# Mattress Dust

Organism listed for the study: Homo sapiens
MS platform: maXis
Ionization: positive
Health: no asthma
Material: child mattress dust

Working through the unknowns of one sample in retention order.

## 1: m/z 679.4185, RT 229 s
intense (above 40% of base peak) at m/z 177.1115,133.0860.
moderate (10-40%) at m/z 134.0909.
faint (below 10%) at m/z 415.2625,359.1908 [C14H31O10+],310.1995,265.1628 [C12H25O6+],223.1447,221.1366 [C10H21O5+],178.1175,175.0973 [C8H15O4+],159.1048,131.0702 [C6H11O3+],117.0916 [C6H13O2+].
Call: Ion formula probably C30H63O16+. Another ion of the same compound would help confirm this. Estimated probability 0.62.

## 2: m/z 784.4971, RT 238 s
intense (above 40% of base peak) at m/z 177.1120,133.0860.
moderate (10-40%) at m/z 784.4916 [C34H74NO18+ (precursor)],768.4681,767.4629 [C34H71O18+ (NH3 lost)],265.1630 [C12H25O6+],221.1362 [C10H21O5+],178.1166,175.0948 [C8H15O4+].
faint (below 10%) at m/z 769.4687,573.3568,547.3212,529.3219,441.2564,397.2473,353.2143,311.2018 [C21H27O2+],309.1913 [C14H29O7+],267.1807,131.0718 [C6H11O3+],117.0897 [C6H13O2+],89.0592.
Call: Likely HO-PEG17-OH, OCCOCCOCCOCCOCCOCCOCCOCCOCCOCCOCCOCCOCCOCCOCCOCCOCCO or a close isomer (C34H70O18, [M+NH4]+). Estimated probability 0.74.
Possible structures for C34H70O18 [M+NH4]+ (probability): 18% HO-PEG17-OH, OCCOCCOCCOCCOCCOCCOCCOCCOCCOCCOCCOCCOCCOCCOCCOCCOCCO; 82% none of these

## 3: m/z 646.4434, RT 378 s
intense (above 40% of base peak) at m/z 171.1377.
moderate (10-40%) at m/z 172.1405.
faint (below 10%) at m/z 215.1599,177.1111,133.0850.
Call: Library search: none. Ranked ion formulas (unconfirmed): C36H60N3O7+ 0.20.

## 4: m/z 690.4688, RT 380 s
intense (above 40% of base peak) at m/z 171.1375 [C10H19O2+ from *CCOC(=O)CCCCCCC].
moderate (10-40%) at m/z 172.1396.
faint (below 10%) at m/z 303.2181,185.1524,177.1090,133.0850.
Call: Likely CCCCCCCC(=O)OCCOCCOCCOCCOCCOCCOCCOCCOCCOCCOCCOCCO (C32H64O14, [M+NH4]+). Estimated probability 0.76.
Possible structures for C32H64O14 [M+NH4]+ (probability): 76% CCCCCCCC(=O)OCCOCCOCCOCCOCCOCCOCCOCCOCCOCCOCCOCCO; 24% none of these

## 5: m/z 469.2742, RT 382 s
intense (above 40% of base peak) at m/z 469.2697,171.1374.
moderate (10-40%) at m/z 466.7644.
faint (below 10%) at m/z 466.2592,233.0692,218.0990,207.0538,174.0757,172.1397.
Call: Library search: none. Ranked ion formulas (unconfirmed): C24H41N2O5S+ 0.08.

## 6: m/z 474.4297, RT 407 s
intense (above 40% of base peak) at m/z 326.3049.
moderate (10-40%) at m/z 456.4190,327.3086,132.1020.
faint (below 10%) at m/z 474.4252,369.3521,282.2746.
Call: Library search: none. Ranked ion formulas (unconfirmed): C31H56NO2+ 0.88. If right, neutral C31H55NO2, [M+H]+. Under C31H56NO2+: assigned ions: 456.4190 C31H54NO+, 369.3521 C27H45+, 326.3049 C20H40NO2+, 132.1020 C6H14NO2+. Precursor loses H2O to 456.4190.

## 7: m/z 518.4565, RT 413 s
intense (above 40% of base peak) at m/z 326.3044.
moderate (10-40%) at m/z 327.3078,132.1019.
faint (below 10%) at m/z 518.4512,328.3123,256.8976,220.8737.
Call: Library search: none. Ranked ion formulas (unconfirmed): C33H60NO3+ 0.61. If right, neutral C33H59NO3, [M+H]+. Under C33H60NO3+: fragment formulas: 326.3044 C20H40NO2+, 132.1019 C6H14NO2+.

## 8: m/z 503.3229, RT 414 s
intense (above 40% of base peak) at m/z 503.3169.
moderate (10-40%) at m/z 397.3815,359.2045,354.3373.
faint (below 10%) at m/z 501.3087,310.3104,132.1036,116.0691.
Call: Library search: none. No formula scored well. Small ions: 132.1036 C6H14NO2+, 116.0691 C5H10NO2+.

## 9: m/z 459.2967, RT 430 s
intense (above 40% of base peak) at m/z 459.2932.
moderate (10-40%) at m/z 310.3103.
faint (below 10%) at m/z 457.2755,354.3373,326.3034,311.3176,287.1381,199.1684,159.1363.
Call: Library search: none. Ranked ion formulas (unconfirmed): C23H44N2O5P+ 0.43.

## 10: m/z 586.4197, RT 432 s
intense (above 40% of base peak) at m/z 199.1683 [C12H23O2+ from *CCOC(=O)CCCCCCCCC].
moderate (10-40%) at m/z 200.1723.
faint (below 10%) at m/z 133.0839.
Call: Likely CCCCCCCCCC(=O)OCCOCCOCCOCCOCCOCCOCCOCCOCCO (C28H56O11, [M+NH4]+). Estimated probability 0.71.
Possible structures for C28H56O11 [M+NH4]+ (probability): 71% CCCCCCCCCC(=O)OCCOCCOCCOCCOCCOCCOCCOCCOCCO; 29% none of these

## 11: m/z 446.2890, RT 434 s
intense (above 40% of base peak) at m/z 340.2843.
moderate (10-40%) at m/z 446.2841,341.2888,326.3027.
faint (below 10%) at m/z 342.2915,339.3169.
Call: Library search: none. Ranked ion formulas (unconfirmed): C26H40NO5+ 0.50.

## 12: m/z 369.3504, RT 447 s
intense (above 40% of base peak) at m/z 369.3475 [C22H45N2O2+ (precursor)],131.1181 [C6H15N2O+].
moderate (10-40%) at m/z 326.3057 [C20H40NO2+ (C2H5N lost)],282.2793 [C18H36NO+ (C4H9NO lost)].
faint (below 10%) at m/z 327.3094,325.3218 [C20H41N2O+ (C2H4O lost)],308.2949 [C20H38NO+ (C2H7NO lost)],283.2778,132.1207,129.1028 [C6H13N2O+],113.1100.
Call: Likely 1-[4-(2-hydroxyethyl)piperazin-1-yl]hexadecan-1-one, CCCCCCCCCCCCCCCC(=O)N1CCN(CCO)CC1 or a close isomer (C22H44N2O2, [M+H]+). Estimated probability 0.72.
Possible structures for C22H44N2O2 [M+H]+ (probability): 72% 1-[4-(2-hydroxyethyl)piperazin-1-yl]hexadecan-1-one, CCCCCCCCCCCCCCCC(=O)N1CCN(CCO)CC1; 28% none of these

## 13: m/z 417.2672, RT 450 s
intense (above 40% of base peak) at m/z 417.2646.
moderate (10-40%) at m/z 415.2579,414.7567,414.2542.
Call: Ion formula probably C20H42NaO5S+. A better scan would help confirm this.

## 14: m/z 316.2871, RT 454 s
intense (above 40% of base peak) at m/z 255.2309 [C16H31O2+ (C2H7NO lost)],106.0863 [C4H12NO2+].
moderate (10-40%) at m/z 316.2840 [C18H38NO3+ (precursor)],298.2729 [C18H36NO2+ (H2O lost)],256.2328.
faint (below 10%) at m/z 254.2455 [C16H32NO+ (C2H6O2 lost)],109.0999 [C8H13+],107.0885,95.0847 [C7H11+].
Call: Likely N,N-bis(2-hydroxyethyl)tetradecanamide, CCCCCCCCCCCCCC(=O)N(CCO)CCO or a close isomer (C18H37NO3, [M+H]+). Class: Fatty Acyls. Estimated probability 0.74.
Possible structures for C18H37NO3 [M+H]+ (probability): 74% N,N-bis(2-hydroxyethyl)tetradecanamide, CCCCCCCCCCCCCC(=O)N(CCO)CCO; 26% none of these

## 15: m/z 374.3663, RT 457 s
intense (above 40% of base peak) at m/z 374.3635 [C22H48NO3+ (precursor)],312.3256 [C20H42NO+ (C2H6O2 lost)].
moderate (10-40%) at m/z 313.3289.
faint (below 10%) at m/z 357.3557,356.3504 [C22H46NO2+ (H2O lost)],335.1892,314.3305,286.3081,268.2975,150.1099,102.0917 [C5H12NO+].
Call: Tentatively 2-[hexadecyl-[2-(2-hydroxyethoxy)ethyl]amino]ethanol, CCCCCCCCCCCCCCCCN(CCO)CCOCCO or a related isomer (C22H47NO3, [M+H]+). Class: Organonitrogen compounds. Estimated probability 0.50.
Possible structures for C22H47NO3 [M+H]+ (probability): 42% 2-[hexadecyl-[2-(2-hydroxyethoxy)ethyl]amino]ethanol, CCCCCCCCCCCCCCCCN(CCO)CCOCCO; 58% none of these
